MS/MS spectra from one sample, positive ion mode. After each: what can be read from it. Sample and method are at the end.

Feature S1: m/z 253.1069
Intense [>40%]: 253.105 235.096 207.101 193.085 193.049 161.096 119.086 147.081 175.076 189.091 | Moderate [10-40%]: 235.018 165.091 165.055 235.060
Mass differences fit CH2O2 to 207.101, CH2O2 + H2O to 189.091. Low-mass fragments fit 119.086 C9H11+. No formula scored well. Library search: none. It comes off at 3.2 min.

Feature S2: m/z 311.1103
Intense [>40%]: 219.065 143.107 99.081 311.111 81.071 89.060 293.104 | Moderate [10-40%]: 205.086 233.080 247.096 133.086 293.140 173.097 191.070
Low-mass fragments fit 133.086 C6H13O3+, 99.081 C6H11O+, 89.060 C4H9O2+, 81.071 C6H9+. Formula candidates: C13H20NaO7+ (78% of fragment height). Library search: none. It comes off at 3.2 min.

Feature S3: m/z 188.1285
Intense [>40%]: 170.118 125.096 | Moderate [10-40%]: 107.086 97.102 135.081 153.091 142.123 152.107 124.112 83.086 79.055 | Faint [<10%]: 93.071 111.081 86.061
[M+H]+ of C9H17NO3; best candidate, uncertain: 9-amino-9-oxononanoic acid, NC(=O)CCCCCCCC(=O)O. Estimated probability 0.53. It comes off at 3.2 min.
Annotated peaks: 79.055 C6H7+; 83.086 C6H11+; 86.061 C4H8NO+; 93.071 C7H9+ loss of C2H9NO3; 97.102 C7H13+ loss of C2H5NO3; 107.086 C8H11+ loss of CH7NO3; 111.081 C7H11O+ loss of C2H7NO2; 124.112 C8H14N+ loss of CH2O2 + H2O; 125.096 C8H13O+ loss of CH5NO2; 135.081 C9H11O+ loss of 2 H2O + NH3; 142.123 C8H16NO+ loss of CH2O2; 152.107 C9H14NO+ loss of 2 H2O; 153.091 C9H13O2+ loss of H2O + NH3; 170.118 C9H16NO2+ loss of H2O
Structure candidates for C9H17NO3 [M+H]+, most likely first: 0.53 9-amino-9-oxononanoic acid, NC(=O)CCCCCCCC(=O)O; 0.07 8-amino-7-oxononanoic acid, CC(N)C(=O)CCCCCC(=O)O; 0.05 8-amino-2-methyl-8-oxooctanoic acid, CC(CCCCCC(N)=O)C(=O)O; 0.35 none of these

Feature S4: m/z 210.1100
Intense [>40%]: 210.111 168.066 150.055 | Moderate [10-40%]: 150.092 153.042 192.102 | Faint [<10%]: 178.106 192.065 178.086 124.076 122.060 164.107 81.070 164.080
The ion is C9H17NNaO3+. This ion alone may not settle the call. It comes off at 3.2 min.

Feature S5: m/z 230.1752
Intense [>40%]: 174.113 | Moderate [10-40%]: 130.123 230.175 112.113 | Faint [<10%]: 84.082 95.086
[M+H]+ of C12H23NO3, probably Icaridin, CCC(C)OC(=O)N1CCCCC1CCO. Estimated probability 0.81. It comes off at 3.2 min.
Annotated peaks: 112.113 C7H14N+; 130.123 C7H16NO+ (piece *N1CCCCC1CCO); 174.113 C8H16NO3+ (piece *OC(=O)N1CCCCC1CCO); 230.175 precursor
Structure candidates for C12H23NO3 [M+H]+, most likely first: 0.81 Icaridin, CCC(C)OC(=O)N1CCCCC1CCO; 0.19 none of these

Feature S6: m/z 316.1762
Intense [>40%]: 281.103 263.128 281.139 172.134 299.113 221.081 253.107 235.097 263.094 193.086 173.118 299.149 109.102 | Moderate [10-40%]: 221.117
The ion is C15H26NO6+. Estimated probability 0.99. It comes off at 3.2 min.
Annotated peaks: 109.102 C8H13+; 172.134 C9H18NO2+; 173.118 C9H17O3+; 221.081 C12H13O4+ loss of C3H13NO2; 235.097 C13H15O4+ loss of C2H11NO2; 253.107 C13H17O5+ loss of C2H9NO; 263.128 C15H19O4+ loss of 2 H2O + NH3; 281.139 C15H21O5+ loss of H2O + NH3; 299.149 C15H23O6+ loss of NH3

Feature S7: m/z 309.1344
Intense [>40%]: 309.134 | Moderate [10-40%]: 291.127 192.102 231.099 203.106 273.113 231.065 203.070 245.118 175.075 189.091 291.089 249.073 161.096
The ion is C16H21O6+. A better scan would help confirm this. Estimated probability 0.97. It comes off at 3.2 min.
Annotated peaks: 161.096 C11H13O+; 175.075 C11H11O2+; 189.091 C12H13O2+; 231.065 C13H11O4+ loss of C3H10O2; 245.118 C15H17O3+ loss of CH2O2 + H2O; 273.113 C16H17O4+ loss of 2 H2O; 309.134 precursor

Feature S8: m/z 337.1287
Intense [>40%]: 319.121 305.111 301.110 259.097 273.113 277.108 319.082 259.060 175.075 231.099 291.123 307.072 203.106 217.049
Mass differences fit CH2O2 to 291.123, C2H4O2 to 277.108, CH2O2 + H2O to 273.113, C6H10O5 to 175.075. No formula scored well. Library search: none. It comes off at 3.2 min.

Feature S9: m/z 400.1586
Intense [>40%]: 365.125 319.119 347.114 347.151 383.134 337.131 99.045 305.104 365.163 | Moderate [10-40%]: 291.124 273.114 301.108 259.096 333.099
Ion C18H26NO9+, likely [M+NH4]+ of C18H22O9; structure open. Estimated probability 0.89. It comes off at 3.3 min.
Annotated peaks: 99.045 C5H7O2+; 259.096 C15H15O4+; 273.114 C16H17O4+; 291.124 C16H19O5+; 301.108 C17H17O5+ loss of CH9NO4; 305.104 C16H17O6+ loss of C2H9NO3; 319.119 C17H19O6+ loss of CH7NO3; 333.099 C17H17O7+ loss of CH9NO2; 337.131 C17H21O7+ loss of CH5NO2; 347.114 C18H19O7+ loss of 2 H2O + NH3; 365.125 C18H21O8+ loss of H2O + NH3; 383.134 C18H23O9+ loss of NH3

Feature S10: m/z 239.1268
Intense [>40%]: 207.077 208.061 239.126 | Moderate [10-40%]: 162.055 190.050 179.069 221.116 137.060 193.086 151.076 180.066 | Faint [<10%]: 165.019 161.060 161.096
The ion is C13H19O4+. A better scan would help confirm this. Some main peaks are unassigned, so the spectrum may be mixed. It comes off at 3.3 min.

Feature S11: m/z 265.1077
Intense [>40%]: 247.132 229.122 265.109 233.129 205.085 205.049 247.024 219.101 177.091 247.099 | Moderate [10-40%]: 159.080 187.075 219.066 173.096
The ion is C14H17O5+. A better scan would help confirm this. Estimated probability 0.93. It comes off at 3.3 min.
Annotated peaks: 159.080 C11H11O+; 173.096 C12H13O+ loss of C2H4O4; 177.091 C11H13O2+ loss of C3H4O3; 187.075 C12H11O2+ loss of C2H6O3; 219.066 C12H11O4+ loss of C2H6O; 247.099 C14H15O4+ loss of H2O; 265.109 precursor

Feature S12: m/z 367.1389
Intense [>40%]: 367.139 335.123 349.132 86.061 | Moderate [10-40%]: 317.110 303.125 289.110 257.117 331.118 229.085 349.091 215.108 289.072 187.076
Ion C18H23O8+, likely [M+H]+ of C18H22O8; structure open. A better scan would help confirm this. Estimated probability 0.89. It comes off at 3.3 min.
Annotated peaks: 187.076 C12H11O2+; 215.108 C14H15O2+; 257.117 C16H17O3+; 289.072 C15H13O6+ loss of C3H10O2; 303.125 C17H19O5+ loss of CH2O2 + H2O; 331.118 C18H19O6+ loss of 2 H2O; 367.139 precursor

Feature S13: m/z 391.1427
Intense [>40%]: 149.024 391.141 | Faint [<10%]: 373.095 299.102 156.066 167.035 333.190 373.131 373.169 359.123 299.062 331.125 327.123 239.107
Formula candidates: C19H24N2O5P+ (68% of fragment height). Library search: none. It comes off at 3.3 min.

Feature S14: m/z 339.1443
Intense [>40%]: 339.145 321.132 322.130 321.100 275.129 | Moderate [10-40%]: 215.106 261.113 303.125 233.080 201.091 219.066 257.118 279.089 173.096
Likely metal adduct ion. Estimated probability 0.54. It comes off at 3.3 min.

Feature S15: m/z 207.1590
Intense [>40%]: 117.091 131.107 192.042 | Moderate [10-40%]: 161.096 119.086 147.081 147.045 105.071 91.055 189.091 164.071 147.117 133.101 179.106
Ion C10H23O4+, likely [M+H]+ of C10H22O4; structure open. It comes off at 3.3 min.

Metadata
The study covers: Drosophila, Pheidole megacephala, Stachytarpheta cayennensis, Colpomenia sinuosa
Mass spectrometer: Q Exactive
Sample metadata: material: seawater dissolved organic matter; method: C18 reverse phase, positive mode, Q Exactive; extract: methanol (100%); latitude and longitude as deposited: 21.62 N, 158.01 W
Study: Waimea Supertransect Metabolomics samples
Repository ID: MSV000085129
